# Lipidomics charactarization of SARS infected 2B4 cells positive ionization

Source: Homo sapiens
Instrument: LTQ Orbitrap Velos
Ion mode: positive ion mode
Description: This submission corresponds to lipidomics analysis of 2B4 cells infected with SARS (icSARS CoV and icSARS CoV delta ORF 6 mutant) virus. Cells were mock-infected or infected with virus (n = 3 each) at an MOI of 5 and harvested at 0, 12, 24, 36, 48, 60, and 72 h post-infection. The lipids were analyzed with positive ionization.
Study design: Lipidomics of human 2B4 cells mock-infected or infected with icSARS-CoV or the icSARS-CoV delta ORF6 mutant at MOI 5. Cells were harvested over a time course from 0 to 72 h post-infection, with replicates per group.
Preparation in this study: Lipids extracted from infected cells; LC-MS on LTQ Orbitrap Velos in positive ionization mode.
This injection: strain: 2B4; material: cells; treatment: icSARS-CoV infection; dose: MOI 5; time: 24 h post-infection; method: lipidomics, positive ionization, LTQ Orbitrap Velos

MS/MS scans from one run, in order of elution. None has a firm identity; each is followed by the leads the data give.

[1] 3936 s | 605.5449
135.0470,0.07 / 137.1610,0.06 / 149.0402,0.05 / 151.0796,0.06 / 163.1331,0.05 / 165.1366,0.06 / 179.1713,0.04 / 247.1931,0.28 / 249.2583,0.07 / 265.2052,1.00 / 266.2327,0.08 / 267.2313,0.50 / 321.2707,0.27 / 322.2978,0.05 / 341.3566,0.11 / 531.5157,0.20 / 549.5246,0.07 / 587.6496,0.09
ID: Best ion formula, uncertain: C39H73O4+. This scan alone may not settle the call.

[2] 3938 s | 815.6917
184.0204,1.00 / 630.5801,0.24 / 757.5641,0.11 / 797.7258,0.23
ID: Best ion formula, uncertain: C47H96N2O6P+. Much of the strong signal is not assigned to this ion.

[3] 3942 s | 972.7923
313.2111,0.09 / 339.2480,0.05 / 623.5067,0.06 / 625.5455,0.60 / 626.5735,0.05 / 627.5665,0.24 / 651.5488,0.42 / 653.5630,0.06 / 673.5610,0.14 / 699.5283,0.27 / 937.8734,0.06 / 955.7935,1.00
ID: Best ion formula, uncertain: C63H106NO6+. This scan alone may not settle the call. Estimated probability 0.81.
Fragment ions: 627.5665 = C42H75O3+; 651.5488 = C40H75O6+; 653.5630 = C47H73O+; 673.5610 = C42H75NO5+•; 699.5283 = C47H71O4+; 955.7935 = C63H105NO5+•

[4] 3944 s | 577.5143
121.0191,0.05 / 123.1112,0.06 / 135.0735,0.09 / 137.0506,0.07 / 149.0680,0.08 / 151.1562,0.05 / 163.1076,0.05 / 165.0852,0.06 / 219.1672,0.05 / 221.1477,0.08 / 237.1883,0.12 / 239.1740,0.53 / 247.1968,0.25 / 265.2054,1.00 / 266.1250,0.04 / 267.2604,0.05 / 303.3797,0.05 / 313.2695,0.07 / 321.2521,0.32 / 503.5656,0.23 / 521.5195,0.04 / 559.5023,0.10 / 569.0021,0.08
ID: Composition C37H69O4+; not identified further. This scan alone may not settle the call.

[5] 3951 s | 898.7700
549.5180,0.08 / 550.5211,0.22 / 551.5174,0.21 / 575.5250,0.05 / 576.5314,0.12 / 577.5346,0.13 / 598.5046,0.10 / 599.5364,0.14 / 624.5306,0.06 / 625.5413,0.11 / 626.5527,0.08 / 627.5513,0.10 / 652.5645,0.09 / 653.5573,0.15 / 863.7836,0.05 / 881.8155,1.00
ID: Best ion formula, uncertain: C57H102NO6+. What was isolated is the M+2 isotope of that ion.

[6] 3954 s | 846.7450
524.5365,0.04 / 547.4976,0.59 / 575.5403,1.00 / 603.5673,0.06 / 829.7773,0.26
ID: Best ion formula, uncertain: C53H100NO6+. This scan alone may not settle the call.

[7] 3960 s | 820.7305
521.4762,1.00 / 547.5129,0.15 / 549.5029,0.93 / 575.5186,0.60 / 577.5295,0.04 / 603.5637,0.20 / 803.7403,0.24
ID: Composition C51H98NO6+; not identified further. This scan alone may not settle the call. Estimated probability 0.93.
Fragment ions: 575.5186 = C34H71O6+

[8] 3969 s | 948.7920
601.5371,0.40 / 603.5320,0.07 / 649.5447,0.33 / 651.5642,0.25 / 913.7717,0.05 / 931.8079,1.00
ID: Best ion formula, uncertain: C61H106NO6+. This scan alone may not settle the call.

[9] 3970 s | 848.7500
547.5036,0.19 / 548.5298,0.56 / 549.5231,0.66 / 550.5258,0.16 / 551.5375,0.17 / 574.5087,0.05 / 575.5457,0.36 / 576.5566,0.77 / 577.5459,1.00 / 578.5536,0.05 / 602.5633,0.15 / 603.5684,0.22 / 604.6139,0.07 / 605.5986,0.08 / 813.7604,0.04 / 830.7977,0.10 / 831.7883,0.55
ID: Best ion formula, uncertain: C53H100NO6+. What was isolated is the M+2 isotope of that ion.

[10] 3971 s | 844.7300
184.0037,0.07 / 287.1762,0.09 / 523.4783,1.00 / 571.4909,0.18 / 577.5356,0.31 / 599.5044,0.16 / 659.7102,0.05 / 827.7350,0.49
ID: Best ion formula, uncertain: C53H98NO6+. This scan alone may not settle the call.

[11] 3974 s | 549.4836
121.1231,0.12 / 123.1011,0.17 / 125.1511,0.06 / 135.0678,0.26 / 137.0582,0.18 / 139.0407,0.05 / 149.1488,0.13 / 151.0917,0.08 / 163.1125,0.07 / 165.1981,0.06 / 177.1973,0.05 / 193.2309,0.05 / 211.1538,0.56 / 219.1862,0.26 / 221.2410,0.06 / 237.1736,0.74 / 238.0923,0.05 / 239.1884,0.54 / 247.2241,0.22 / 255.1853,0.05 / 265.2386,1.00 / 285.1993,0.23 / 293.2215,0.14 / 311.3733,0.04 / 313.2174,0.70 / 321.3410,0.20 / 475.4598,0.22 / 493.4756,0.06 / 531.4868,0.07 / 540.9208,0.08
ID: Composition C35H65O4+; not identified further. This scan alone may not settle the call.

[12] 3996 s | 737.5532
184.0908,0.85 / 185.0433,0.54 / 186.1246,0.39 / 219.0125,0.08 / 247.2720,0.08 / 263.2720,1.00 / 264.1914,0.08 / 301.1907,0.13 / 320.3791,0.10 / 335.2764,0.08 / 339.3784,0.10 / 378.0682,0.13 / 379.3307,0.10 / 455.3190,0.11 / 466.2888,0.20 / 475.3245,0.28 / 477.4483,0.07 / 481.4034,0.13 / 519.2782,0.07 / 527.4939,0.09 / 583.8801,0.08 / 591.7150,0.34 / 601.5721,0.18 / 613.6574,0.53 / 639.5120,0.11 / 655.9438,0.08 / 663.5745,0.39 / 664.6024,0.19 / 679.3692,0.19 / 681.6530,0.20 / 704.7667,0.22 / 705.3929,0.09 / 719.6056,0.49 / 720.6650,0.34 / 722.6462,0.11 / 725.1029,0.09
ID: Best ion formula, uncertain: C42H78N2O6P+. This scan alone may not settle the call.

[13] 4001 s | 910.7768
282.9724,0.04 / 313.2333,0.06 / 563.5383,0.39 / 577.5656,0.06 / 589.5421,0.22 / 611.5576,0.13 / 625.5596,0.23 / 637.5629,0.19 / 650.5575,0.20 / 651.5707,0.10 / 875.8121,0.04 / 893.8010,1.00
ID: Best ion formula, uncertain: C58H104NO6+.

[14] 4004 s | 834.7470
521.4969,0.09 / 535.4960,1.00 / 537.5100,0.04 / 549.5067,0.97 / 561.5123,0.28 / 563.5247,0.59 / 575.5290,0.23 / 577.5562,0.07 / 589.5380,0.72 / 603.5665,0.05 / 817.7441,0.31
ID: Best ion formula, uncertain: C52H100NO6+. This scan alone may not settle the call. Estimated probability 0.71.
Fragment ions: 603.5665 = C40H75O3+; 817.7441 = C52H99NO5+•

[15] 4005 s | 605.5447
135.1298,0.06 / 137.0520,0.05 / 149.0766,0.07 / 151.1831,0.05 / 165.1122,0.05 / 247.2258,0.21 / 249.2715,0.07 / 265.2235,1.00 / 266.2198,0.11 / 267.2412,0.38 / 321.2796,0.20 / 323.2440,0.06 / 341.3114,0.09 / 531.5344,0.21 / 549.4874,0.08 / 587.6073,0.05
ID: Composition C39H73O4+; not identified further. This scan alone may not settle the call.

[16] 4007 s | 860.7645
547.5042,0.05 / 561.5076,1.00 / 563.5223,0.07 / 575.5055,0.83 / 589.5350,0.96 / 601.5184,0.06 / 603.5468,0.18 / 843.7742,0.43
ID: Composition C54H102NO6+; not identified further. This scan alone may not settle the call. Estimated probability 0.95.
Fragment ions: 547.5042 = C36H67O3+; 561.5076 = C36H67NO3+•; 589.5350 = C35H73O6+
